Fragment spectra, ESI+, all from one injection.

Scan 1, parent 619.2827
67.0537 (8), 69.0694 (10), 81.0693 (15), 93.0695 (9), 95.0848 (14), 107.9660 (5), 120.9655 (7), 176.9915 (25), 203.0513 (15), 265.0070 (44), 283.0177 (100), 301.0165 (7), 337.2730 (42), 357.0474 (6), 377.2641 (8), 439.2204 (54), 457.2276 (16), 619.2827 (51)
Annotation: C27H49NaO12P+; most likely C27H49O12P as [M+Na]+. No structure assigned. Class: Glycerophospholipids. RT = 12.2 min.
Peak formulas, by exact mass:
- 67.0537 = C5H7+
- 69.0694 = C5H9+
- 81.0693 = C6H9+
- 93.0695 = C7H9+
- 95.0848 = C7H11+
- 176.9915 = C3H7NaO5P+
- 203.0513 = C6H12NaO6+
- 265.0070 = C6H11NaO8P+
- 283.0177 = C6H13NaO9P+
- 377.2641 = C21H38NaO4+
- 439.2204 = C21H37NaO6P+
- 457.2276 = C21H39NaO7P+
- 619.2827 = C27H49NaO12P+ precursor

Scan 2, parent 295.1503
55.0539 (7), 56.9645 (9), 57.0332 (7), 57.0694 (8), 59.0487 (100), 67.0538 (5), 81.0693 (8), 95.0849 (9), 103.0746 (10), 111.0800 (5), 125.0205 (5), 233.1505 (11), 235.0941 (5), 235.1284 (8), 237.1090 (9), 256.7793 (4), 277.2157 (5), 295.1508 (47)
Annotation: Ion formula probably C14H24NaO5+. This scan alone may not settle the call. RT = 12.2 min.
Peak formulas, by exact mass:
- 55.0539 = C4H7+
- 57.0332 = C3H5O+
- 57.0694 = C4H9+
- 59.0487 = C3H7O+
- 67.0538 = C5H7+
- 81.0693 = C6H9+
- 95.0849 = C7H11+
- 103.0746 = C5H11O2+
- 111.0800 = C7H11O+
- 125.0205 = C4H6NaO3+
- 233.1505 = C13H22NaO2+ (CH2O3 lost)
- 235.1284 = C12H20NaO3+ (C2H4O2 lost)
- 237.1090 = C11H18NaO4+ (C3H6O lost)
- 295.1508 = C14H24NaO5+ precursor

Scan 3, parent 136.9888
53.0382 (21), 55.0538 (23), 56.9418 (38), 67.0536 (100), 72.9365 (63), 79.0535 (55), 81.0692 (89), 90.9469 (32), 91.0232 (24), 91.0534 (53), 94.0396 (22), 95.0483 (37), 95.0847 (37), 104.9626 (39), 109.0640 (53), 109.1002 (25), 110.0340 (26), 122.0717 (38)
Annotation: Likely iron adduct ion: FeC2H9O3+. This scan alone may not settle the call. RT = 12.2 min

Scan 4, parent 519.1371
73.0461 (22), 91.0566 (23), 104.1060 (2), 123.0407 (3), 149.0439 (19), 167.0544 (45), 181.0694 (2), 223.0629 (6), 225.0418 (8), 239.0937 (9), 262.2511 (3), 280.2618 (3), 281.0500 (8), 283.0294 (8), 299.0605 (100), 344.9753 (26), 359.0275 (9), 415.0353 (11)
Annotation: Likely siloxane background ion. RT = 12.2 min

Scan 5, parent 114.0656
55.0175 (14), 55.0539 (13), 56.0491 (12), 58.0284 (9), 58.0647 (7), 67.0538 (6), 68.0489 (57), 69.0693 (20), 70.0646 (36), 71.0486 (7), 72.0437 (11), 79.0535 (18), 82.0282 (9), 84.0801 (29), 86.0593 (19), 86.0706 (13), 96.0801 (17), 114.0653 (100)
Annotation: C4H8N3O+; most likely C4H7N3O as [M+H]+. No structure assigned. RT = 12.2 min

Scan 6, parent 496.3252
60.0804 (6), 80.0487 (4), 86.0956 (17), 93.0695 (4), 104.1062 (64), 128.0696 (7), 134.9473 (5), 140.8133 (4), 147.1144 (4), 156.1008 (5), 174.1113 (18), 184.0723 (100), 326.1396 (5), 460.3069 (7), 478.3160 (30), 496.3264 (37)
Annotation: Low-mass fragments fit 174.1113 C8H16NO3+, 128.0696 C6H10NO2+, 104.1062 C5H14NO+, 86.0956 C5H12N+, 60.0804 C3H10N+. RT = 12.2 min

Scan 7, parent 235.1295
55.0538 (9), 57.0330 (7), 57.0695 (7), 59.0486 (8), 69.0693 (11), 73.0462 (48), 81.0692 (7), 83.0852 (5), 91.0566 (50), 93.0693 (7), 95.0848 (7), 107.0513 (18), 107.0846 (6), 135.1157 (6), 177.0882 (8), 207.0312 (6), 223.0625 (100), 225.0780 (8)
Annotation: Likely siloxane background ion. RT = 12.2 min

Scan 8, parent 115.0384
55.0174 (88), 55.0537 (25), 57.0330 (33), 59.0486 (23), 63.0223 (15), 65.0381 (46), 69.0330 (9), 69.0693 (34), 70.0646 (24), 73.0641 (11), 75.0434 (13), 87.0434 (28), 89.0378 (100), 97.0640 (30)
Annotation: Mass differences fit CO to 87.0434, C2H4O2 to 55.0174. Low-mass fragments fit 87.0434 C4H7O2+, 75.0434 C3H7O2+, 69.0330 C4H5O+, 65.0381 C5H5+, 63.0223 C5H3+, 59.0486 C3H7O+, 57.0330 C3H5O+, 55.0537 C4H7+, 55.0174 C3H3O+. RT = 12.2 min

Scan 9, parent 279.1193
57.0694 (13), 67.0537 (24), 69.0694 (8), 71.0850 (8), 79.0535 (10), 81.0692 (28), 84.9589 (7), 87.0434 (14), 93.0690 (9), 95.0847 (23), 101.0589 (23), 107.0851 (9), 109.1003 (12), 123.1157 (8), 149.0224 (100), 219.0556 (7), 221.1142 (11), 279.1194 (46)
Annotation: Ion formula probably C13H20NaO5+. This spectrum alone may not be enough to confirm it. RT = 12.2 min.
Peak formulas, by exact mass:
- 57.0694 = C4H9+
- 67.0537 = C5H7+
- 69.0694 = C5H9+
- 71.0850 = C5H11+
- 79.0535 = C6H7+
- 81.0692 = C6H9+
- 87.0434 = C4H7O2+
- 93.0690 = C7H9+
- 95.0847 = C7H11+
- 101.0589 = C5H9O2+
- 107.0851 = C8H11+
- 109.1003 = C8H13+
- 123.1157 = C9H15+
- 149.0224 = C8H5O3+
- 221.1142 = C11H18NaO3+ (C2H2O2 lost)
- 279.1194 = C13H20NaO5+ precursor

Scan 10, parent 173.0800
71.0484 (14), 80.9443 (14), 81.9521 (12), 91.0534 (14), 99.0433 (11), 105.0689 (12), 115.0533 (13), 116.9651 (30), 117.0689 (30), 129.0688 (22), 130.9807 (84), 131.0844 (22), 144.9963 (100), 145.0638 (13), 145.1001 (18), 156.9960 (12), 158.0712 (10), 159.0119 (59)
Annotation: Ion formula probably C8H13O4+. This spectrum alone may not be enough to confirm it. Much of the strong signal is not assigned to this ion. RT = 12.2 min

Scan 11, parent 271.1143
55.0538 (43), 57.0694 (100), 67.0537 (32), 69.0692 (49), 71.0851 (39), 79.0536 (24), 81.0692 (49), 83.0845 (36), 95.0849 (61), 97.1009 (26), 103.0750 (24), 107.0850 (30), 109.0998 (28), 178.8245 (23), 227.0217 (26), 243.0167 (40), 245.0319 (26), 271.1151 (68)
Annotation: Low-mass fragments fit 107.0850 C8H11+, 103.0750 C5H11O2+, 97.1009 C7H13+, 95.0849 C7H11+, 83.0845 C6H11+, 81.0692 C6H9+, 79.0536 C6H7+, 71.0851 C5H11+, 69.0692 C5H9+, 67.0537 C5H7+, 57.0694 C4H9+, 55.0538 C4H7+. Ranked ion formulas (unconfirmed): C17H19OS+ (61% of fragment height). RT = 12.2 min

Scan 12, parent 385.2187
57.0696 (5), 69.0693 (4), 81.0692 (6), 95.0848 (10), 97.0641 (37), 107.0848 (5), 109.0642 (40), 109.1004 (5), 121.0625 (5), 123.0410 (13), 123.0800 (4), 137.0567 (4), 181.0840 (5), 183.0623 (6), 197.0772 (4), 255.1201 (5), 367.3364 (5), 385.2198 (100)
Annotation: Low-mass fragments fit 123.0800 C8H11O+, 109.1004 C8H13+, 109.0642 C7H9O+, 107.0848 C8H11+, 97.0641 C6H9O+, 95.0848 C7H11+, 81.0692 C6H9+, 69.0693 C5H9+, 57.0696 C4H9+. Ranked ion formulas (unconfirmed): C18H34NaO7+ (76% of fragment height). RT = 12.2 min

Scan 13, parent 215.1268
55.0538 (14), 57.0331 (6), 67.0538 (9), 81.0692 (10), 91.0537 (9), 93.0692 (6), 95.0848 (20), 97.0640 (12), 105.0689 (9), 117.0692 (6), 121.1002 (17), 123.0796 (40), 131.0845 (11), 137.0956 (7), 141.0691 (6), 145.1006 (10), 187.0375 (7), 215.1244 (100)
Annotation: Ranked ion formulas (unconfirmed): C11H19O4+ (92% of fragment height). Assuming C11H19O4+: fragments: 137.0956 C9H13O+, 131.0845 C10H11+, 123.0796 C8H11O+, 121.1002 C9H13+, 117.0692 C9H9+, 105.0689 C8H9+, 97.0640 C6H9O+, 95.0848 C7H11+, 93.0692 C7H9+, 91.0537 C7H7+, 81.0692 C6H9+, 67.0538 C5H7+, 57.0331 C3H5O+, 55.0538 C4H7+. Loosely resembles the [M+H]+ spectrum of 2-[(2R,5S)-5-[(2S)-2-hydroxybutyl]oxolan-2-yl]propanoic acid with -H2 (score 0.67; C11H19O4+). RT = 12.2 min

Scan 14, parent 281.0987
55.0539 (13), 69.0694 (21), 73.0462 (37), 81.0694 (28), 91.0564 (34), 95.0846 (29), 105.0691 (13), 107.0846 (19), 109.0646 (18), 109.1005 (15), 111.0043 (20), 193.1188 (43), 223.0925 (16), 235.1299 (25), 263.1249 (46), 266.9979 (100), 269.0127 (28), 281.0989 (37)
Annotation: Ion formula probably C12H18NaO6+. RT = 12.3 min.
Peak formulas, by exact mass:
- 55.0539 = C4H7+
- 69.0694 = C5H9+
- 81.0694 = C6H9+
- 95.0846 = C7H11+
- 105.0691 = C8H9+
- 107.0846 = C8H11+
- 109.0646 = C7H9O+
- 109.1005 = C8H13+
- 111.0043 = C3H4NaO3+
- 193.1188 = C10H18NaO2+ (C2O4 lost)
- 223.0925 = C10H16NaO4+ (C2H2O2 lost)
- 281.0989 = C12H18NaO6+ precursor

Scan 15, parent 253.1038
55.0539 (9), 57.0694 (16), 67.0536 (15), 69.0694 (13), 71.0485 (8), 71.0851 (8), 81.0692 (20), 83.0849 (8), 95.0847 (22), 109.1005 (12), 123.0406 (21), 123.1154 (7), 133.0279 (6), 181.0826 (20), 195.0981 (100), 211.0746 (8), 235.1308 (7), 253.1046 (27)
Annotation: Ion formula probably C11H18NaO5+. Another ion of the same compound would help confirm this. RT = 12.3 min.
Peak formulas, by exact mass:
- 55.0539 = C4H7+
- 57.0694 = C4H9+
- 67.0536 = C5H7+
- 69.0694 = C5H9+
- 71.0485 = C4H7O+
- 71.0851 = C5H11+
- 81.0692 = C6H9+
- 83.0849 = C6H11+
- 95.0847 = C7H11+
- 109.1005 = C8H13+
- 123.0406 = C5H8NaO2+
- 123.1154 = C9H15+
- 133.0279 = C8H5O2+
- 181.0826 = C8H14NaO3+ (C3H4O2 lost)
- 195.0981 = C9H16NaO3+ (C2H2O2 lost)
- 253.1046 = C11H18NaO5+ precursor

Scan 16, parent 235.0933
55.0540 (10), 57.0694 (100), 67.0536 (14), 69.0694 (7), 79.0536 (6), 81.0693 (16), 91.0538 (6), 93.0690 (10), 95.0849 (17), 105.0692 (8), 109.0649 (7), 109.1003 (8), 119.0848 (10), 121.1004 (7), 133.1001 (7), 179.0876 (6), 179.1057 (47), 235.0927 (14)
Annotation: Ion formula probably C11H16NaO4+. RT = 12.3 min.
Peak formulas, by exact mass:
- 55.0540 = C4H7+
- 57.0694 = C4H9+
- 67.0536 = C5H7+
- 69.0694 = C5H9+
- 79.0536 = C6H7+
- 81.0693 = C6H9+
- 91.0538 = C7H7+
- 93.0690 = C7H9+
- 95.0849 = C7H11+
- 105.0692 = C8H9+
- 109.0649 = C7H9O+
- 109.1003 = C8H13+
- 119.0848 = C9H11+
- 121.1004 = C9H13+
- 133.1001 = C10H13+
- 235.0927 = C11H16NaO4+ precursor

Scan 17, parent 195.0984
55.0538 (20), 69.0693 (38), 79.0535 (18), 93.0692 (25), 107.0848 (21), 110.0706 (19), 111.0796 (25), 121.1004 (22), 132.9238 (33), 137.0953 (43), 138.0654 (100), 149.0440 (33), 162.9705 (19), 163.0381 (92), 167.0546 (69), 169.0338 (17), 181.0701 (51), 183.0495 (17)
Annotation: Low-mass fragments fit 138.0654 C6H8N3O+, 111.0796 C7H11O+, 110.0706 C5H8N3+, 69.0693 C5H9+, 55.0538 C4H7+. RT = 12.3 min

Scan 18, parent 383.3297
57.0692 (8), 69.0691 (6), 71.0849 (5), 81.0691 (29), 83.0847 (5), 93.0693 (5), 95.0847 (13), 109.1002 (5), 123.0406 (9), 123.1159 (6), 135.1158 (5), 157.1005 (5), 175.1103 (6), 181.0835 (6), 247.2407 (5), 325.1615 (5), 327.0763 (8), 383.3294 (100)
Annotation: Tentatively 3,5-cholestadien-7-one, CC(C)CCCC(C)C1CCC2C3C(=O)C=C4C=CCCC4(C)C3CCC12C or a related isomer (C27H42O, [M+H]+). Class: Steroids and steroid derivatives. RT = 12.3 min.
Ranked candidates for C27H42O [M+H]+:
- 3,5-cholestadien-7-one, CC(C)CCCC(C)C1CCC2C3C(=O)C=C4C=CCCC4(C)C3CCC12C 0.41
- CC(C)CCCC(C)C1CCC2C3=CC=C4CC(=O)CCC4(C)C3CCC21C 0.20
- CC(C)CCCC(C)C1CCC2C3=CC(=O)C4CC=CCC4(C)C3CCC21C 0.06
- something else 0.33
Peak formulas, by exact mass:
- 57.0692 = C4H9+
- 69.0691 = C5H9+
- 71.0849 = C5H11+
- 81.0691 = C6H9+
- 83.0847 = C6H11+
- 93.0693 = C7H9+
- 95.0847 = C7H11+
- 109.1002 = C8H13+
- 123.1159 = C9H15+
- 135.1158 = C10H15+
- 157.1005 = C12H13+
- 175.1103 = C12H15O+
- 247.2407 = C18H31+
- 383.3294 = C27H43O+ precursor

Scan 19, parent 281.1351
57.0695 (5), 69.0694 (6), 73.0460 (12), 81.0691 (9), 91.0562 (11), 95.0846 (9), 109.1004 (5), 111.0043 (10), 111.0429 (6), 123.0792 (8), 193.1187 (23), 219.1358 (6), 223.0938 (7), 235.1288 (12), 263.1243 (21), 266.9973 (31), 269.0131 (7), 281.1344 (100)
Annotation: Ion formula probably C13H22NaO5+. RT = 12.3 min.
Peak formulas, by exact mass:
- 57.0695 = C4H9+
- 69.0694 = C5H9+
- 81.0691 = C6H9+
- 95.0846 = C7H11+
- 109.1004 = C8H13+
- 111.0043 = C3H4NaO3+
- 111.0429 = C6H7O2+
- 123.0792 = C8H11O+
- 193.1187 = C10H18NaO2+ (C3H4O3 lost)
- 235.1288 = C12H20NaO3+ (CH2O2 lost)
- 263.1243 = C13H20NaO4+ (H2O lost)
- 281.1344 = C13H22NaO5+ precursor

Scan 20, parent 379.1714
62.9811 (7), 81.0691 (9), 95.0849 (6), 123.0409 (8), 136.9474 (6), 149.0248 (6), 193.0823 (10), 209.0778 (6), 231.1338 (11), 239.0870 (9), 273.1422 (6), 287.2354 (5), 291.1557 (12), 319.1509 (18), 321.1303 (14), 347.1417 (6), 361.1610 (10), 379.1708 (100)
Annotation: Ion formula probably C18H28NaO7+. RT = 12.3 min.
Peak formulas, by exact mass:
- 81.0691 = C6H9+
- 95.0849 = C7H11+
- 123.0409 = C5H8NaO2+
- 193.0823 = C9H14NaO3+
- 209.0778 = C9H14NaO4+
- 231.1338 = C13H20NaO2+
- 239.0870 = C10H16NaO5+
- 319.1509 = C18H23O5+ (H5NaO2 lost)
- 379.1708 = C18H28NaO7+ precursor

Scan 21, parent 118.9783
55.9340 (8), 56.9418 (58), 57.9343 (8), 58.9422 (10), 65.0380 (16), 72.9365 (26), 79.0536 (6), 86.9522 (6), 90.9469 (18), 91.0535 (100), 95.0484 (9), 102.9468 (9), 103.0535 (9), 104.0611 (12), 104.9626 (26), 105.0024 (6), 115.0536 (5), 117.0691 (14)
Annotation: Likely iron adduct ion: FeC2H7O2+. RT = 12.3 min

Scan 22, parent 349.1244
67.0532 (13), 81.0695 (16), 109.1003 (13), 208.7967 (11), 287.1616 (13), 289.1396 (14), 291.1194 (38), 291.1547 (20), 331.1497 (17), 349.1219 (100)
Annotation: Ion formula probably C16H22NaO7+. RT = 12.3 min

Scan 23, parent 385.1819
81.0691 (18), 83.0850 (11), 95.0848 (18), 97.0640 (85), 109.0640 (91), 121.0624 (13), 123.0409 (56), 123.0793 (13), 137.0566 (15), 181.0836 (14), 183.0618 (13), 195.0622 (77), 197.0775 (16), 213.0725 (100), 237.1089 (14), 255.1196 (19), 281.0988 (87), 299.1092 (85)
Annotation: Low-mass fragments fit 123.0793 C8H11O+, 109.0640 C7H9O+, 97.0640 C6H9O+, 95.0848 C7H11+, 83.0850 C6H11+, 81.0691 C6H9+. RT = 12.3 min

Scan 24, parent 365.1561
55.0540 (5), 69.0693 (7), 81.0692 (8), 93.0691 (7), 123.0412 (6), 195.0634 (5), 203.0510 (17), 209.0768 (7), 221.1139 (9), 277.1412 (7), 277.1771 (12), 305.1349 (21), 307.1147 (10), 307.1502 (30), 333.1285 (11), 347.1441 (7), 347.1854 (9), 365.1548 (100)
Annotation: Ion formula probably C17H26NaO7+. RT = 12.3 min.
Peak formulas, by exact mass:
- 55.0540 = C4H7+
- 69.0693 = C5H9+
- 81.0692 = C6H9+
- 93.0691 = C7H9+
- 123.0412 = C5H8NaO2+
- 195.0634 = C10H11O4+
- 203.0510 = C6H12NaO6+
- 209.0768 = C9H14NaO4+
- 221.1139 = C11H18NaO3+
- 277.1412 = C16H21O4+ (CH5NaO3 lost)
- 305.1349 = C15H22NaO5+ (C2H4O2 lost)
- 307.1502 = C15H24NaO5+ (C2H2O2 lost)
- 333.1285 = C16H22NaO6+ (CH4O lost)
- 347.1441 = C17H24NaO6+ (H2O lost)
- 365.1548 = C17H26NaO7+ precursor

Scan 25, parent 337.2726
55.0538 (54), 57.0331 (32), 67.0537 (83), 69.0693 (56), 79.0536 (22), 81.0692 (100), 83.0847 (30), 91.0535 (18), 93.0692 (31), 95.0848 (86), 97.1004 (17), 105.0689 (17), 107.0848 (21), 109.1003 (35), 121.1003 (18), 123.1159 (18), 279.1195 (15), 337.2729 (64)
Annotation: Tentatively the lipid MG 18:2 (C21H38O4, [M+H-H2O]+). RT = 12.3 min.
Peak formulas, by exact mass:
- 55.0538 = C4H7+
- 57.0331 = C3H5O+
- 67.0537 = C5H7+
- 69.0693 = C5H9+
- 79.0536 = C6H7+
- 81.0692 = C6H9+
- 83.0847 = C6H11+
- 91.0535 = C7H7+
- 93.0692 = C7H9+
- 95.0848 = C7H11+
- 97.1004 = C7H13+
- 105.0689 = C8H9+
- 107.0848 = C8H11+
- 109.1003 = C8H13+
- 121.1003 = C9H13+
- 123.1159 = C9H15+
- 337.2729 = C21H37O3+ precursor

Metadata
Acquired on: Orbitrap Fusion Lumos
Study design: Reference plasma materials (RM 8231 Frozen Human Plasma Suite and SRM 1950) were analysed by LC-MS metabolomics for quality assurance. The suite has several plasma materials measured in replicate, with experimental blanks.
Method: C18 HSS T3, positive mode
Run type: blank
Data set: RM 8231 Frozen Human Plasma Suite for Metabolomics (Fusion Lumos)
